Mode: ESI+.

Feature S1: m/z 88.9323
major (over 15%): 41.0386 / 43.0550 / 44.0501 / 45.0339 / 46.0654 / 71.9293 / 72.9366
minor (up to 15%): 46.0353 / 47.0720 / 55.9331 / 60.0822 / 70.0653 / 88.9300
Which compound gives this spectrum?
Reads as iron adduct ion (FeHO2+). Estimated probability 0.97.

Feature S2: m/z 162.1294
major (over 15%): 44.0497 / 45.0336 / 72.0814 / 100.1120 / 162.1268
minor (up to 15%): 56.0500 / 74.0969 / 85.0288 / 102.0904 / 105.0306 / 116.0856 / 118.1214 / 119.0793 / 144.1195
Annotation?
Small ions: 100.1120 C6H14N+, 56.0500 C3H6N+, 44.0497 C2H6N+.

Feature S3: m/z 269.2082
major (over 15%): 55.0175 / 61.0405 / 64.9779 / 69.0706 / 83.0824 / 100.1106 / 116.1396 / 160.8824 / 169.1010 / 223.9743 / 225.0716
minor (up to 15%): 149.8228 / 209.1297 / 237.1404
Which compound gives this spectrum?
Small ions: 69.0706 C5H9+, 55.0175 C3H3O+.

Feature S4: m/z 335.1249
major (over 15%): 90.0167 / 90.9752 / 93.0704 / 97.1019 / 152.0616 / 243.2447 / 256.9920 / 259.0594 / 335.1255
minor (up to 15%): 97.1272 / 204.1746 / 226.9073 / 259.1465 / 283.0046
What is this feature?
Small ions: 97.1019 C7H13+, 93.0704 C7H9+.

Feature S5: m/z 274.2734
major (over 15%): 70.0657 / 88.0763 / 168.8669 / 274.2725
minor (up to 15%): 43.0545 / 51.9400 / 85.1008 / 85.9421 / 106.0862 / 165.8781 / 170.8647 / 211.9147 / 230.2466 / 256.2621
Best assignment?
[M+H]+ of C16H35NO2; a weak lead is Lauryldiethanolamine, CCCCCCCCCCCCN(CCO)CCO or something close to it. Estimated probability 0.60.
Assigned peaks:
  43.0545 = C3H7+
  70.0657 = C4H8N+
  85.1008 = C6H13+
  88.0763 = C4H10NO+
  106.0862 = C4H12NO2+
  230.2466 = C14H32NO+ (C2H4O lost)
  256.2621 = C16H34NO+ (H2O lost)
  274.2725 = precursor
Possible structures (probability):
  Lauryldiethanolamine, CCCCCCCCCCCCN(CCO)CCO as [M+H]+ (0.39)
  Palmitic acid, CCCCCCCCCCCCCCCC(=O)O as [M+NH4]+ (0.15)
  none of these (0.46)

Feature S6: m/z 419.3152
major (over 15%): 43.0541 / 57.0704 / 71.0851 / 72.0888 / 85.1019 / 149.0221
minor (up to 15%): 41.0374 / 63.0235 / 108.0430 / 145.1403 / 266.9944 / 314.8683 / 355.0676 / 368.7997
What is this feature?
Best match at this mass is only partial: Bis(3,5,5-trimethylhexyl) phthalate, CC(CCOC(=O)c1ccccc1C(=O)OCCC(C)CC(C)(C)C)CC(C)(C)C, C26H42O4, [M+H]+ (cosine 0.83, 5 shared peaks). Tentative formulas, best first: C26H43O4+ (54% of fragment height). The first would be C26H42O4 as [M+H]+. Under C26H43O4+: fragment formulas: 149.0221 C8H5O3+, 85.1019 C6H13+, 71.0851 C5H11+, 63.0235 C5H3+, 57.0704 C4H9+, 43.0541 C3H7+.

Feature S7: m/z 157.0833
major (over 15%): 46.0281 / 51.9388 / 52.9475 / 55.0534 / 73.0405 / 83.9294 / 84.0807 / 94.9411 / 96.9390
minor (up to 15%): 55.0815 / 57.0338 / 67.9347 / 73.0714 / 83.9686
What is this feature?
Reads as inorganic or metal-containing ion. Estimated probability 0.80.

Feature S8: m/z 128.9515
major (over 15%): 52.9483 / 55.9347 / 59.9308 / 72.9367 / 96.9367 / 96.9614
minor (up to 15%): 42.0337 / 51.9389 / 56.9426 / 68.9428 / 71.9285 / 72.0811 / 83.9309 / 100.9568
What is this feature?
Reads as inorganic or metal-containing ion. Estimated probability 0.80.

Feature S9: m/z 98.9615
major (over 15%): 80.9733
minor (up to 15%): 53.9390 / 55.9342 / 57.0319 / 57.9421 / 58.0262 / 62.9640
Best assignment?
Reads as inorganic or metal-containing ion. Estimated probability 0.80.

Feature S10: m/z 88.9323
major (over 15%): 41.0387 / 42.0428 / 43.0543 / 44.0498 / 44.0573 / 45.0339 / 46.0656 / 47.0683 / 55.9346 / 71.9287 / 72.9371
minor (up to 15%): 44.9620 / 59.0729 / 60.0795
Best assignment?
Reads as iron adduct ion (FeHO2+). Estimated probability 0.97.

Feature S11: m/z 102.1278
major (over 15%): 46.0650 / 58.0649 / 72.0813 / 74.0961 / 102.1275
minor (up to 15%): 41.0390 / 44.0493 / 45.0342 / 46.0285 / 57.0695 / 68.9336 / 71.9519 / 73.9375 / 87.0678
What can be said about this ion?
Likely Triethylamine, CCN(CC)CC (C6H15N, [M+H]+). Estimated probability 0.80.
Assigned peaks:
  41.0390 = C3H5+ (C3H11N lost)
  44.0493 = C2H6N+ (C4H10 lost)
  46.0650 = C2H8N+ (C4H8 lost)
  57.0695 = C4H9+ (C2H7N lost)
  58.0649 = C3H8N+ (C3H8 lost)
  72.0813 = C4H10N+ (C2H6 lost)
  74.0961 = C4H12N+ (C2H4 lost)
  102.1275 = precursor
Possible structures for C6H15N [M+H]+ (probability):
  Triethylamine, CCN(CC)CC (0.80)
  none of these (0.20)

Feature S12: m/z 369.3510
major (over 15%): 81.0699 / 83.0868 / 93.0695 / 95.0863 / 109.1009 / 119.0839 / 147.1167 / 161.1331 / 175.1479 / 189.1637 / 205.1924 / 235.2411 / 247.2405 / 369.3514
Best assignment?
[M+H-2H2O]+ of C27H48O2; a weak lead is 5-beta-cholestan-3-beta,6-beta-diol, CC(C)CCCC(C)C1CCC2C3CC(O)C4CC(O)CCC4(C)C3CCC12C or something close to it. Estimated probability 0.51.
Assigned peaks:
  81.0699 = C6H9+
  93.0695 = C7H9+
  95.0863 = C7H11+
  109.1009 = C8H13+
  147.1167 = C11H15+
  161.1331 = C12H17+
  175.1479 = C13H19+
  189.1637 = C14H21+
  235.2411 = C17H31+
  247.2405 = C18H31+
  369.3514 = precursor

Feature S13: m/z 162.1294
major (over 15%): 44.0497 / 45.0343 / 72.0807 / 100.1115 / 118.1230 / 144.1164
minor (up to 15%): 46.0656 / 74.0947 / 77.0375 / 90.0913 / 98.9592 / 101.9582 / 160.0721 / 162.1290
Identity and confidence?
Small ions: 100.1115 C6H14N+, 72.0807 C4H10N+, 44.0497 C2H6N+.

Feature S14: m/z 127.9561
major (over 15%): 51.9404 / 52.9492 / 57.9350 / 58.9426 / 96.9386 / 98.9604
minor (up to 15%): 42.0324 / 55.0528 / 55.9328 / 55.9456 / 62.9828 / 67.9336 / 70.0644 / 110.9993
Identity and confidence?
Reads as inorganic or metal-containing ion. Estimated probability 0.80.

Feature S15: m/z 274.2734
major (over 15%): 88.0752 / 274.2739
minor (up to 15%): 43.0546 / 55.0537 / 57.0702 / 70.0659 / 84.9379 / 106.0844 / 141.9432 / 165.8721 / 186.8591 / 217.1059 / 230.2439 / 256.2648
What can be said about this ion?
[M+H]+ of C16H35NO2; a weak lead is Lauryldiethanolamine, CCCCCCCCCCCCN(CCO)CCO or something close to it. Estimated probability 0.60.
Assigned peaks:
  43.0546 = C3H7+
  55.0537 = C4H7+
  57.0702 = C4H9+
  70.0659 = C4H8N+
  88.0752 = C4H10NO+
  274.2739 = precursor
Possible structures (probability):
  Lauryldiethanolamine, CCCCCCCCCCCCN(CCO)CCO as [M+H]+ (0.39)
  Palmitic acid, CCCCCCCCCCCCCCCC(=O)O as [M+NH4]+ (0.30)
  none of these (0.31)

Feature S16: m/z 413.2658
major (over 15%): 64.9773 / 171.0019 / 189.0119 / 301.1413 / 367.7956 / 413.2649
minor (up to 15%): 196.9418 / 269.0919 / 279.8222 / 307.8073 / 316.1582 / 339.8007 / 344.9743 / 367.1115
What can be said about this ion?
[M+Na]+ of C24H38O4; a weak lead is Diisooctyl phthalate, CC(C)CCCCCOC(=O)c1ccccc1C(=O)OCCCCCC(C)C or something close to it.

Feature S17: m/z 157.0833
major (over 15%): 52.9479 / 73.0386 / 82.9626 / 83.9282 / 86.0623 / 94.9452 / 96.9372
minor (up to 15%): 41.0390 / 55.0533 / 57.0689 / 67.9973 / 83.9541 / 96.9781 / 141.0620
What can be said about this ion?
Reads as inorganic or metal-containing ion. Estimated probability 0.80.

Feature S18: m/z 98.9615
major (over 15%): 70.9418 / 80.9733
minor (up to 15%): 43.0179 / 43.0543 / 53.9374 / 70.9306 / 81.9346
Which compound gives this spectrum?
Reads as inorganic or metal-containing ion. Estimated probability 0.80.

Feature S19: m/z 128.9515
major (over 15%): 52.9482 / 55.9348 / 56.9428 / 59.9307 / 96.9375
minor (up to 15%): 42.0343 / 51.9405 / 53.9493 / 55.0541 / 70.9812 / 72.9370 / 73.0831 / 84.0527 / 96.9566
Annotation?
Reads as inorganic or metal-containing ion. Estimated probability 0.80.

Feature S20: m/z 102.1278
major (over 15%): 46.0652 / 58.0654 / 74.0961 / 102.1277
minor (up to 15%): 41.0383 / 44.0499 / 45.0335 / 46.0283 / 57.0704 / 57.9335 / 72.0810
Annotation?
Likely Triethylamine, CCN(CC)CC (C6H15N, [M+H]+). Estimated probability 0.80.
Assigned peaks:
  44.0499 = C2H6N+ (C4H10 lost)
  46.0652 = C2H8N+ (C4H8 lost)
  57.0704 = C4H9+ (C2H7N lost)
  58.0654 = C3H8N+ (C3H8 lost)
  72.0810 = C4H10N+ (C2H6 lost)
  74.0961 = C4H12N+ (C2H4 lost)
  102.1277 = precursor
Possible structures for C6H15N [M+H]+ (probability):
  Triethylamine, CCN(CC)CC (0.80)
  none of these (0.20)

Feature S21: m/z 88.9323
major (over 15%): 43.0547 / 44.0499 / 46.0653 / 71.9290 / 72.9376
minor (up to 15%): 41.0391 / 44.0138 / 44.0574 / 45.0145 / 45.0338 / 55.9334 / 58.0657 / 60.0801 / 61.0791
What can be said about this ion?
Reads as iron adduct ion (FeHO2+). Estimated probability 0.97.

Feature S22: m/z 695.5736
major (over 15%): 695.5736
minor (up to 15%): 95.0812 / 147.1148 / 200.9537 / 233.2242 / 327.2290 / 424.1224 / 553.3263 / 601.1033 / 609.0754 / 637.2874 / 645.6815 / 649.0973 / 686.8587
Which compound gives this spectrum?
A weak lead: CE 20:4, C47H76O2, [M+Na]+. Estimated probability 0.51.

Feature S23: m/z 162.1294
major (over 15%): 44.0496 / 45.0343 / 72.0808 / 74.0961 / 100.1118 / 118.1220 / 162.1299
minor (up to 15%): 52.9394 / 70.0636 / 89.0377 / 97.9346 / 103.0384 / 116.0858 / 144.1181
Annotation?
Small ions: 100.1118 C6H14N+, 74.0961 C4H12N+, 72.0808 C4H10N+, 44.0496 C2H6N+.

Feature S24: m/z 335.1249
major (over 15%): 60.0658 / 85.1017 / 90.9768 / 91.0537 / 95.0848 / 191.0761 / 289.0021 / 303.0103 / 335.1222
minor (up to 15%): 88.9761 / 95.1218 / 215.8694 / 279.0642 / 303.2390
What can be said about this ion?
Likely formula C19H20O4 ([M+Na]+, ion C19H20NaO4+).

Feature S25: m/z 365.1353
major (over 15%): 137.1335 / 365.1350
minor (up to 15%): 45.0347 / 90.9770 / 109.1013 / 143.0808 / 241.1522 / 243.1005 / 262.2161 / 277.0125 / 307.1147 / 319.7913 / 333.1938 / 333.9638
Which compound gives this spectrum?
Small ions: 143.0808 C6H11N2O2+, 109.1013 C8H13+.

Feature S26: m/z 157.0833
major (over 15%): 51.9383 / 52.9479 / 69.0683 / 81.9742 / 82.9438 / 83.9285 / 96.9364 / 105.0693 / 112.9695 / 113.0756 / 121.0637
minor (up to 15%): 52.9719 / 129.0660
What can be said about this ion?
Reads as inorganic or metal-containing ion. Estimated probability 0.80.

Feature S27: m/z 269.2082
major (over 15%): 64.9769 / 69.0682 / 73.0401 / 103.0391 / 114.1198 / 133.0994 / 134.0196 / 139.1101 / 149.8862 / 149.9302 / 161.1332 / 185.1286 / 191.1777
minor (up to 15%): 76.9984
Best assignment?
No annotation.

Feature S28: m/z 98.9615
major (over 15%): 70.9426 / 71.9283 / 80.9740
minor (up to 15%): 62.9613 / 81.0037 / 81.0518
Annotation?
Reads as inorganic or metal-containing ion. Estimated probability 0.80.

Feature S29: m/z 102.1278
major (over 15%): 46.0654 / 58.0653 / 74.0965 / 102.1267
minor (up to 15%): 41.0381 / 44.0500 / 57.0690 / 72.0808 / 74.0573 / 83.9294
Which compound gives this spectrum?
Likely Triethylamine, CCN(CC)CC (C6H15N, [M+H]+). Estimated probability 0.80.
Assigned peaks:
  41.0381 = C3H5+ (C3H11N lost)
  44.0500 = C2H6N+ (C4H10 lost)
  46.0654 = C2H8N+ (C4H8 lost)
  57.0690 = C4H9+ (C2H7N lost)
  58.0653 = C3H8N+ (C3H8 lost)
  72.0808 = C4H10N+ (C2H6 lost)
  74.0965 = C4H12N+ (C2H4 lost)
  102.1267 = precursor
Possible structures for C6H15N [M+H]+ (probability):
  Triethylamine, CCN(CC)CC (0.80)
  none of these (0.20)

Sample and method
Sample origin: Homo sapiens
Mass spectrometer: 6545 Q-TOF LC/MS
Title: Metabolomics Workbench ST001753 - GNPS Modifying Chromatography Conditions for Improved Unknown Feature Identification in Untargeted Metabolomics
Keywords: GNPS
